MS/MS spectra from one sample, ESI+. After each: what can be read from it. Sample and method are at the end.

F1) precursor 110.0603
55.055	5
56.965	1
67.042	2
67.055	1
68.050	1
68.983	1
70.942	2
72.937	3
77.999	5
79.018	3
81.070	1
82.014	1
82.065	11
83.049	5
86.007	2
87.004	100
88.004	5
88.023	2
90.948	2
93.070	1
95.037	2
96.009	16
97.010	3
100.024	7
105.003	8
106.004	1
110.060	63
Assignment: The ion is C6H8NO+. A better scan would help confirm this. Some main peaks are unassigned, so the spectrum may be mixed. RT = 56 s

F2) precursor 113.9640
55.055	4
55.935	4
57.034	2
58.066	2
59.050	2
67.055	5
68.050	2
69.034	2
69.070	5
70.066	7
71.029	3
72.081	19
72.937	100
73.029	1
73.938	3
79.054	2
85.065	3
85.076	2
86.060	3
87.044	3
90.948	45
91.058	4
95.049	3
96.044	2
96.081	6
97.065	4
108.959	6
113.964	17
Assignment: Reads as iron adduct ion (FeC2H4NO+). RT = 56 s

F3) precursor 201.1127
67.055	6	C5H7+
85.028	4
95.049	4	C6H7O+
95.086	43	C7H11+
96.089	4
97.065	13	C6H9O+
103.039	10	C4H7O3+
109.065	5	C7H9O+
109.101	8	C8H13+
115.980	5
119.086	14	C9H11+
121.102	6
123.081	100
124.084	8
125.060	6	C7H9O2+
127.076	8	C7H11O2+
131.975	12
132.970	5
137.060	5	C8H9O2+
137.096	13	C9H13O+
147.081	4
149.985	6
155.071	6	C8H11O3+
155.975	4
159.970	4
165.091	10	C10H13O2+
167.070	4
183.102	9	C10H15O3+
Assignment: C10H17O4+; most likely C10H16O4 as [M+H]+. No structure assigned. RT = 57 s

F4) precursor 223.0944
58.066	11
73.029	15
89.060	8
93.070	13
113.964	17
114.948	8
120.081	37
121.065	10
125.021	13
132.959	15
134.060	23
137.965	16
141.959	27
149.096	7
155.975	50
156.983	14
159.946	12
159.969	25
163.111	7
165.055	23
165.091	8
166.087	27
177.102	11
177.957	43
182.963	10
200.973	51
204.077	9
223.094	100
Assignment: Small ions: 120.081 C8H10N+, 93.070 C7H9+, 89.060 C4H9O2+, 73.029 C3H5O2+, 58.066 C3H8N+. No confident formula. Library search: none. RT = 58 s

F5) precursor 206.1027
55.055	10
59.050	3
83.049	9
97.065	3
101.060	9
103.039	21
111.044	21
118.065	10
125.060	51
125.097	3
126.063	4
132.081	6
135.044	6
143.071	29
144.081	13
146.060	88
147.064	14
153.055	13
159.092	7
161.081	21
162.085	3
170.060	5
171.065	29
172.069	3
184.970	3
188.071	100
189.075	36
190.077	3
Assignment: C8H16NO5+; most likely C8H12O5 as [M+NH4]+. No structure assigned. RT = 58 s

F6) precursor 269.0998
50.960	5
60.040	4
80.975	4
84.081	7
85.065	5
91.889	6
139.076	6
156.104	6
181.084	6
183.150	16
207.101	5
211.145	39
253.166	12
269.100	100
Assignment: Small ions: 139.076 C8H11O2+, 85.065 C5H9O+, 84.081 C5H10N+. No confident formula. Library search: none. RT = 59 s

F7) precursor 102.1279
56.965	6
57.070	8	C4H9+
58.066	5	C3H8N+
60.045	2
60.056	2
61.040	1
70.013	1
72.081	2	C4H10N+
74.060	2
74.097	14	C4H12N+
78.997	1
79.018	3
84.081	1
84.960	2
85.029	1
85.065	1
88.023	2
97.008	4
102.128	100	C6H16N+ precursor
Assignment: C6H16N+; most likely C6H15N as [M+H]+. No structure assigned. RT = 60 s.
Possible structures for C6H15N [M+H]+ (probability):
0.44 Triethylamine, CCN(CC)CC
0.56 something else

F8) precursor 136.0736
52.077	6
52.927	6
55.935	15
57.927	5
67.055	19	C5H7+
79.055	13	C6H7+
79.914	6
81.070	13	C6H9+
82.065	10	C5H8N+
90.948	7
91.054	41	C7H7+
93.070	9	C7H9+
95.061	100
95.086	21
96.045	31	C5H6NO+
108.081	8	C7H10N+
109.065	21	C7H9O+
109.102	8
109.931	6
110.060	18	C6H8NO+
110.097	7
114.971	9
120.045	13	C7H6NO+
128.951	31
136.076	40	C8H10NO+ precursor
Assignment: Ion formula probably C8H10NO+. RT = 61 s

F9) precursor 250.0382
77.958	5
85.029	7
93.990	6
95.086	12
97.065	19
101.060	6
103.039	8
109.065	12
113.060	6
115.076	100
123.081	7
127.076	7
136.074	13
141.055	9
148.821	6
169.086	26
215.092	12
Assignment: Candidate ion formulas, none certain: C8H12NO6S+ (score 0.81, explains 77%). Top candidate: [M+H]+ of C8H11NO6S. Assuming C8H12NO6S+: fragment formulas: 141.055 C7H9O3+, 127.076 C7H11O2+, 115.076 C6H11O2+, 113.060 C6H9O2+, 109.065 C7H9O+, 103.039 C4H7O3+, 101.060 C5H9O2+, 97.065 C6H9O+, 95.086 C7H11+, 85.029 C4H5O2+. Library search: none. RT = 62 s

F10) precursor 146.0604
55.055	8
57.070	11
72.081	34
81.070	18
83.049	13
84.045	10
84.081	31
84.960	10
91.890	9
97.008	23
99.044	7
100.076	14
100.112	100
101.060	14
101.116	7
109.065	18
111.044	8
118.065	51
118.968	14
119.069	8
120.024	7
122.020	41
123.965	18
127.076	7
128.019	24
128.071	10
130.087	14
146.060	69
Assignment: The ion is C9H8NO+. A better scan would help confirm this. Some main peaks are unassigned, so the spectrum may be mixed. RT = 62 s

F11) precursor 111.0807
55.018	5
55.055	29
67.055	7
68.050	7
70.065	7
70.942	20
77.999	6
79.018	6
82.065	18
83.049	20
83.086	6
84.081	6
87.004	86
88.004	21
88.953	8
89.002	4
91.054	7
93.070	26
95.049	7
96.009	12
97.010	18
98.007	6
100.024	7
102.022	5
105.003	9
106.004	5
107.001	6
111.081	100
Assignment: Ion formula probably C7H11O+. RT = 64 s

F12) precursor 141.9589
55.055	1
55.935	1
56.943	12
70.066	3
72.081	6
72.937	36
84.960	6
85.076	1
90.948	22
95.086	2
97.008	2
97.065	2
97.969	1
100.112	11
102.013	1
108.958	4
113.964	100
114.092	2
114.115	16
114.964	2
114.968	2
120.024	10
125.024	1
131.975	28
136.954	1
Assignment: Likely inorganic or metal-containing ion. RT = 65 s

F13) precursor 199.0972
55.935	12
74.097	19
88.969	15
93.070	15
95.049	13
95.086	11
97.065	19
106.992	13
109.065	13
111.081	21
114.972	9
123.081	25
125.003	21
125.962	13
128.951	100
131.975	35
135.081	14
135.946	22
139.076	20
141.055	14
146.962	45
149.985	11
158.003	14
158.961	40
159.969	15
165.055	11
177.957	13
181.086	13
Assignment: The ion is C10H15O4+. A better scan would help confirm this. Some main peaks are unassigned, so the spectrum may be mixed. RT = 66 s

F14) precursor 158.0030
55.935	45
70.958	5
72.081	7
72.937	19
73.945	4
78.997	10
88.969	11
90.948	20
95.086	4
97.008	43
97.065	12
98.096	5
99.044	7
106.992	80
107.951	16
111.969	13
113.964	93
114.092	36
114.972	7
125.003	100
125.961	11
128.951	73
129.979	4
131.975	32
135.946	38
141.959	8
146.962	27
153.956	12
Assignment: Reads as iron adduct ion (FeC5H10O2+). A better scan would help confirm this. RT = 67 s

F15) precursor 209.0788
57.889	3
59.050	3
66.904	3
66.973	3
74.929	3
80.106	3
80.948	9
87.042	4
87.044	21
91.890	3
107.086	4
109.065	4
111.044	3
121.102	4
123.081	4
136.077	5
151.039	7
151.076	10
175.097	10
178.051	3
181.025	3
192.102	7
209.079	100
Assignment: Ion formula probably C9H14NaO4+. A better scan would help confirm this. RT = 68 s

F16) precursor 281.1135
70.029	36	C3H4NO+
74.024	10	C2H4NO2+
87.044	1
88.039	2
89.060	1
97.065	1
103.054	1
115.075	1
120.081	100	C8H10N+
121.084	9
130.065	2
131.050	3
149.060	2
166.086	39	C9H12NO2+
167.090	4
172.076	1
189.103	4	C11H13N2O+
217.097	1
218.082	4	C12H12NO3+
235.108	38	C12H15N2O3+
236.111	5
281.113	13	C13H17N2O5+ precursor
Assignment: Tentatively beta-aspartyl-phenylalanine, NC(CC(=O)NC(Cc1ccccc1)C(=O)O)C(=O)O (C13H16N2O5, [M+H]+). RT = 68 s.
Possible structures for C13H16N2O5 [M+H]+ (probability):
0.62 beta-aspartyl-phenylalanine, NC(CC(=O)NC(Cc1ccccc1)C(=O)O)C(=O)O
0.05 Asp-Phe, NC(CC(=O)O)C(=O)NC(Cc1ccccc1)C(=O)O
0.33 something else

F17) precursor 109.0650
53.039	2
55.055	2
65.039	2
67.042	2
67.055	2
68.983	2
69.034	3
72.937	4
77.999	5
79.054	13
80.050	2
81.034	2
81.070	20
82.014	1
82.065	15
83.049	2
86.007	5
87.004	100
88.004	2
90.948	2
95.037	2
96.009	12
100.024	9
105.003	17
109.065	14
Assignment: The ion is C7H9O+. Another ion of the same compound would help confirm this. Some main peaks are unassigned, so the spectrum may be mixed. RT = 69 s

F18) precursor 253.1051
53.041	5
58.942	6
70.101	5
87.044	46	C4H7O2+
89.060	7	C4H9O2+
91.888	5
96.014	5
109.065	8	C7H9O+
123.081	5
131.071	7	C6H11O3+
151.075	8	C9H11O2+
153.091	6	C9H13O2+
195.063	8	C8H12NaO4+
213.922	7
253.105	100	C11H18NaO5+ precursor
Assignment: C11H18NaO5+; most likely C11H18O5 as [M+Na]+. No structure assigned. Another ion of the same compound would help confirm this. RT = 70 s

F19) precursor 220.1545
51.907	5
58.066	6	C3H8N+
83.049	11	C5H7O+
90.977	38
92.895	6
94.029	7	C5H4NO+
94.896	6
95.086	14	C7H11+
97.065	33	C6H9O+
111.841	6
113.060	6	C6H9O2+
114.092	100	C6H12NO+
115.095	16
121.065	8	C8H9O+
133.076	6
139.076	11	C8H11O2+
157.086	13	C8H13O3+
167.071	10
174.113	9	C8H16NO3+
185.081	18
203.092	8
Assignment: C10H22NO4+; most likely C10H21NO4 as [M+H]+. No structure assigned. RT = 70 s

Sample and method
Organism or sample type: Mus musculus
Instrument: Q Exactive
Preparation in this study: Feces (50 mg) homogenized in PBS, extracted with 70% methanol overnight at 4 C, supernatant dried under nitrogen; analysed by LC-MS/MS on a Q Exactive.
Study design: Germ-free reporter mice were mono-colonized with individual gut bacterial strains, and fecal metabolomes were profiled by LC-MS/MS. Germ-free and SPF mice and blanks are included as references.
Sample metadata: material: feces
Data set: Mono-Colonized GF Reporter Mice
